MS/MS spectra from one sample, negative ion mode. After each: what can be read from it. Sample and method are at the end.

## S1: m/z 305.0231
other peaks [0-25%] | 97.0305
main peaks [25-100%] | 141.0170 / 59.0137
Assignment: Likely salt cluster ion: C8H12O8Na3-. (p = 0.96) The spectrum may be mixed. Observed at 716 s. Collision energy 30.

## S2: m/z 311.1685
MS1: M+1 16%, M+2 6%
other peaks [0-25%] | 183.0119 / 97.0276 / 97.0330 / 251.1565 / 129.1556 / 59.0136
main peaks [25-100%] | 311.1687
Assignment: Ion formula probably C17H27O3S-. The call may need more than this one scan. Observed at 717 s. Collision energy 30.

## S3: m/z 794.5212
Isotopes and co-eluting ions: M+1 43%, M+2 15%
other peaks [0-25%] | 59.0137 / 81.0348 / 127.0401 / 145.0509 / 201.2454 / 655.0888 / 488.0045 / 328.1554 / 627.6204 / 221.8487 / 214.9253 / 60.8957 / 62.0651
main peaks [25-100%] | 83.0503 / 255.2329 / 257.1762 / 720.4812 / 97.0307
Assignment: Small ions: 97.0307 C5H5O2-, 59.0137 C2H3O2-. Observed at 717 s. Collision energy 30.

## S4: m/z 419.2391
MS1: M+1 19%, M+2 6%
other peaks [0-25%] | 97.0281 [C3H4F3-] / 200.7743 / 382.2234 / 102.1077
main peaks [25-100%] | 255.2331 [C16H31O2-] / 337.2359 / 59.0137 [C2H3O2-] / 141.0168
Assignment: Tentatively the lipid FA 20:3 (C20H34O2, [M+CF3COO]-). This ion alone may not settle the call. (p = 0.59). Observed at 718 s. Collision energy 30.

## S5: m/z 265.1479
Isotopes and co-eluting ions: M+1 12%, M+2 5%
other peaks [0-25%] | 121.0294 / 97.0326 / 133.0092 / 201.9153 / 201.8967
main peaks [25-100%] | 265.1479 [C12H25O4S- precursor] / 96.9601 [HO4S-]
Assignment: Likely Dodecyl sulfate, CCCCCCCCCCCCOS(=O)(=O)O or a close isomer (C12H26O4S, [M-H]-). (p = 0.74). Observed at 720 s. Collision energy 30.
Possible structures for C12H26O4S [M-H]- (probability): Dodecyl sulfate, CCCCCCCCCCCCOS(=O)(=O)O: 0.74 | none of these: 0.26

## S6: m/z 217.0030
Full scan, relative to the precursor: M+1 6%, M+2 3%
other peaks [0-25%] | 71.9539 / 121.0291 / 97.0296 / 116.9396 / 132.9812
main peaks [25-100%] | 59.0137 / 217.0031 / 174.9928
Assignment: Mass differences fit C2H2O to 174.9928. Small ions: 59.0137 C2H3O2-. Formula candidates: C7H6ClN2O4- (74% of fragment height). Observed at 721 s. Collision energy 30.

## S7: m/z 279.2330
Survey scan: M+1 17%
other peaks [0-25%] | 97.0286 [C5H5O2-] / 201.1749 / 96.9604 / 115.9799
main peaks [25-100%] | 279.2329 [C18H31O2- precursor]
Assignment: Ion formula probably C18H31O2-. May be an in-source fragment. (p = 0.82). Observed at 722 s. Collision energy 30.

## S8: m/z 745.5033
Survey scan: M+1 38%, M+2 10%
other peaks [0-25%] | 745.5037 [C40H74O10P- precursor] / 97.0285 [C5H5O2-] / 608.6185 / 684.2491 / 148.0108 / 81.9450 / 138.9484 / 232.7793 / 655.5114
main peaks [25-100%] | 253.2174 [C16H29O2-] / 281.2487 [C18H33O2-]
Assignment: The ion is C40H74O10P-. Class: Glycerophospholipids. (p = 0.91). Observed at 722 s. Collision energy 30.

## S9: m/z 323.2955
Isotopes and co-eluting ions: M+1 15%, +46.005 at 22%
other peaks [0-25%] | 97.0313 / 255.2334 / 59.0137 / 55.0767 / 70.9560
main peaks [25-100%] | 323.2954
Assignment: Ion formula probably C21H39O2-. A better scan would help confirm this. Observed at 723 s. Collision energy 30.

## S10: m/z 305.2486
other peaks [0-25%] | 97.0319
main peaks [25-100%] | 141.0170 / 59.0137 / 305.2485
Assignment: The ion is C20H33O2-. A better scan would help confirm this. The spectrum may be mixed. Observed at 723 s. Collision energy 30.

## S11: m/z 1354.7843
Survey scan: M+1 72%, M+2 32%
other peaks [0-25%] | 1063.6964 / 101.0245 [C4H5O3-] / 113.0245 [C5H5O3-] / 100.0404 [C4H6NO2-] / 536.5055 / 126.0563 [C6H8NO2-] / 860.6138 [C46H86NO13-] / 142.0513 [C6H8NO3-] / 112.0405 [C5H6NO2-] / 119.0352 [C4H7O4-] / 202.0723 [C8H12NO5-] / 97.0318 / 161.0462 [C6H9O5-] / 154.0512 [C7H8NO3-] / 170.0463 [C7H8NO4-] / 262.0944 [C10H16NO7-] / 290.0556 / 143.0354 [C6H7O4-] / 150.0565 [C8H8NO2-] / 114.0562 [C5H8NO2-] / 138.0564 [C7H8NO2-] / 237.2218 / 168.0670 / 875.9979 / 400.0773 / 98.0615 / 618.0430 / 108.0458
main peaks [25-100%] | 1354.7837 [C65H116N3O26- precursor] / 290.0881 [C11H16NO8-]
Assignment: [M-H]- of C65H117N3O26; a weak lead is GM2 d20:1/14:0, CCCCCCCCCCCCCCCC=CC(O)C(COC1OC(CO)C(OC2OC(CO)C(OC3OC(CO)C(O)C(O)C3NC(C)=O)C(OC3(C(=O)O)CC(O)C(NC(C)=O)C(C(O)C(O)CO)O3)C2O)C(O)C1O)NC(=O)CCCCCCCCCCCCC or something close to it. (p = 0.52). Observed at 724 s. Collision energy 30.
Possible structures for C65H117N3O26 [M-H]- (probability): GM2 d18:1/16:0, CCCCCCCCCCCCCC=CC(O)C(COC1OC(CO)C(OC2OC(CO)C(OC3OC(CO)C(O)C(O)C3NC(C)=O)C(OC3(C(=O)O)CC(O)C(NC(C)=O)C(C(O)C(O)CO)O3)C2O)C(O)C1O)NC(=O)CCCCCCCCCCCCCCC: 0.30 | GM2 d20:1/14:0, CCCCCCCCCCCCCCCC=CC(O)C(COC1OC(CO)C(OC2OC(CO)C(OC3OC(CO)C(O)C(O)C3NC(C)=O)C(OC3(C(=O)O)CC(O)C(NC(C)=O)C(C(O)C(O)CO)O3)C2O)C(O)C1O)NC(=O)CCCCCCCCCCCCC: 0.08 | CCCCCCCCCCCCCC=CC(O)C(COC1OC(CO)C(OC2OC(CO)C(OC3OC(COC4(C(=O)O)CC(O)C(NC(C)=O)C(C(O)C(O)CO)O4)C(O)C(O)C3NC(C)=O)C(O)C2O)C(O)C1O)NC(=O)CCCCCCCCCCCCCCC: 0.03 | none of these: 0.59

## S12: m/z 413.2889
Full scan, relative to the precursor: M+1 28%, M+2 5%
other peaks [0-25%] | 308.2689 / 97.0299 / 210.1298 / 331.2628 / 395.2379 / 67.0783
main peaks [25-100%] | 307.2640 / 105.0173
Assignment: Unknown. Observed at 725 s. Collision energy 30.

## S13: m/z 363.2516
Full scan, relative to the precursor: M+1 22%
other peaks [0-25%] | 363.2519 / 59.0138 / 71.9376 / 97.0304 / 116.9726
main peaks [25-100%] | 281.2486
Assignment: Small ions: 59.0138 C2H3O2-. Formula candidates: C20H34F3O2- (66% of fragment height). Observed at 726 s. Collision energy 30.

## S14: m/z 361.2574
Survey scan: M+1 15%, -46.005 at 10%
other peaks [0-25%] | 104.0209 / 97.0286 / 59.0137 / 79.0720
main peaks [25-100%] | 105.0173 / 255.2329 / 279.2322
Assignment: Small ions: 59.0137 C2H3O2-. Observed at 726 s. Collision energy 30.

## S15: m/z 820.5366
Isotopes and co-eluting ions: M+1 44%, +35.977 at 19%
other peaks [0-25%] | 59.0137 [C2H3O2-] / 214.8722 / 380.0122 / 108.0371 / 473.8615 / 414.3746 [C28H48NO-]
main peaks [25-100%] | 83.0503 [C5H7O-] / 281.2494 [C18H33O2-] / 257.1760 [C14H25O4-] / 97.0295 [C5H5O2-] / 746.5002 [C39H73NO10P-]
Assignment: Tentatively the lipid PC 32:2;O2 (C40H76NO10P, [M+CH3COO]-). (p = 0.63). Observed at 727 s. Collision energy 30.

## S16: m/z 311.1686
other peaks [0-25%] | 183.0122 [C8H7O3S-] / 97.0315 / 199.2278 / 231.9664
main peaks [25-100%] | 311.1687 [C17H27O3S- precursor]
Assignment: Ion formula probably C17H27O3S-. (p = 0.53) The spectrum may be mixed. Observed at 728 s. Collision energy 30.
Possible structures for C17H28O3S [M-H]- (probability): C11-LAS, CCCCCCC(CCCC)c1ccc(S(=O)(=O)O)cc1: 0.23 | 4-undecan-3-ylbenzenesulfonic acid, CCCCCCCCC(CC)c1ccc(S(=O)(=O)O)cc1: 0.04 | none of these: 0.73

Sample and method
Sample origin: Mus musculus
MS platform: Thermo Q Exactive Plus Orbitrap
Strain: N2A Piezo1 knockout cell line
Method: negative ionization, reversed phase lipidomics
Material: Neuro2A cells
Time: 48 hours after transfection
Sample metadata: chromatography: Reversed phase; Agilent InfinityLab Poroshell 120 EC-C18 (100 x 3mm,2.7um)
Dataset: Analysis of lipid profiles of N2A-Pz1-KO cells expressing tdTOMATO-vector (mock), TMEM120A, or TMEM120B
